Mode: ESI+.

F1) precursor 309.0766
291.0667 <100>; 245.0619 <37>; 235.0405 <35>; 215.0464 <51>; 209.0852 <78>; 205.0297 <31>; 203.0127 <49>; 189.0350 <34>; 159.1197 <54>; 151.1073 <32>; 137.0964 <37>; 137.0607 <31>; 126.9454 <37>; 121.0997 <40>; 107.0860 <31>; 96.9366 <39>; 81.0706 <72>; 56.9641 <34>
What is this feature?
Neutral losses: H2O to 291.0667. By mass alone: 137.0607 C8H9O2+, 107.0860 C8H11+, 81.0706 C6H9+. Formula candidates: C13H18NaO5S+, score 0.35. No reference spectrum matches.

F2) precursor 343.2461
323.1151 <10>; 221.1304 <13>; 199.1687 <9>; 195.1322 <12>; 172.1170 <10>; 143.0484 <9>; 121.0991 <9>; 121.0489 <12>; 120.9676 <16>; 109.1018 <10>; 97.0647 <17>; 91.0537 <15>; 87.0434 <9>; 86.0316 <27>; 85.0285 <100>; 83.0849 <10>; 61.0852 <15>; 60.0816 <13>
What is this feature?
By mass alone: 109.1018 C8H13+, 91.0537 C7H7+, 87.0434 C4H7O2+, 85.0285 C4H5O2+, 83.0849 C6H11+, 60.0816 C3H10N+. Possible markers: 91.0537 (benzyl or tropylium), 85.0285 (the acylcarnitine marker). No formula scored well. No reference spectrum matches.

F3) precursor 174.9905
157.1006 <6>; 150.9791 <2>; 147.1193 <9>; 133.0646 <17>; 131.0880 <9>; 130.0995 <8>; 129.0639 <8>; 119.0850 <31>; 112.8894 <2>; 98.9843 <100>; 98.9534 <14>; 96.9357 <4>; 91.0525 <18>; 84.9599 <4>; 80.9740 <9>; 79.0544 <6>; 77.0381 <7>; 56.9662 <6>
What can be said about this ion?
No formula scored well. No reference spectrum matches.

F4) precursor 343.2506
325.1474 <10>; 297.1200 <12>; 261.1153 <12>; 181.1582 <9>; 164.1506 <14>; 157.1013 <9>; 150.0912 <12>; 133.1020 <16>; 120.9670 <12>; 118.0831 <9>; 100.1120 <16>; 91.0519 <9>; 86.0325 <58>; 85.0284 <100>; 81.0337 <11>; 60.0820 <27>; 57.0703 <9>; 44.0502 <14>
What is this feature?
By mass alone: 133.1020 C10H13+, 100.1120 C6H14N+, 85.0284 C4H5O2+, 57.0703 C4H9+, 44.0502 C2H6N+. Possible markers: 85.0284 (the acylcarnitine marker). No formula scored well. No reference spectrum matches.

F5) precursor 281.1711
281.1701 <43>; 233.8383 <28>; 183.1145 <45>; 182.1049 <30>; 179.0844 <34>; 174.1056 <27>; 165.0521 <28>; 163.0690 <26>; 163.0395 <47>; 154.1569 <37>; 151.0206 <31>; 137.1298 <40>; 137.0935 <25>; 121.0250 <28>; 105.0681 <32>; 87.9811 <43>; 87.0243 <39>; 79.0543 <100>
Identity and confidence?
By mass alone: 79.0543 C6H7+. No formula scored well. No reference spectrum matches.

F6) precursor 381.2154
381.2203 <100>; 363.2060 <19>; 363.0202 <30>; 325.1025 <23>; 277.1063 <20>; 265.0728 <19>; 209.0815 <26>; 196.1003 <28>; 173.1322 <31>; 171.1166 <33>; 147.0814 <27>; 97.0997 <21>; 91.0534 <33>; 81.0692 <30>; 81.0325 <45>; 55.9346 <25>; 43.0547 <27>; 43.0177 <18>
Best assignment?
Neutral losses: H2O to 363.2060. By mass alone: 173.1322 C13H17+, 171.1166 C13H15+, 81.0692 C6H9+, 43.0547 C3H7+, 43.0177 C2H3O+. No formula scored well. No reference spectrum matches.

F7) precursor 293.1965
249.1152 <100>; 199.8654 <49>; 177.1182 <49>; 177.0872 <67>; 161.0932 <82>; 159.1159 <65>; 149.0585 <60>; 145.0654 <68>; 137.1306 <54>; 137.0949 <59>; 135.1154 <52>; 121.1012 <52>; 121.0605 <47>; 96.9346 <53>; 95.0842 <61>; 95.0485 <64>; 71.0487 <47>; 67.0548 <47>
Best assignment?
By mass alone: 67.0548 C5H7+. No formula scored well. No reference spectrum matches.

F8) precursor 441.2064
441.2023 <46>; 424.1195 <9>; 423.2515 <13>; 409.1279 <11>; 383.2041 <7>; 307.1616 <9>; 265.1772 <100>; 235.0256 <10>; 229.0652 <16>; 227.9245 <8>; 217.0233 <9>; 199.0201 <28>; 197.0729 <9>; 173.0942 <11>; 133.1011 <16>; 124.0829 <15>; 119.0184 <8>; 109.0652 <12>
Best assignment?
By mass alone: 133.1011 C10H13+, 109.0652 C7H9O+. No formula scored well. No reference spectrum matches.

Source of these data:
Source: Homo sapiens
Acquired on: 6545 Q-TOF LC/MS
Title: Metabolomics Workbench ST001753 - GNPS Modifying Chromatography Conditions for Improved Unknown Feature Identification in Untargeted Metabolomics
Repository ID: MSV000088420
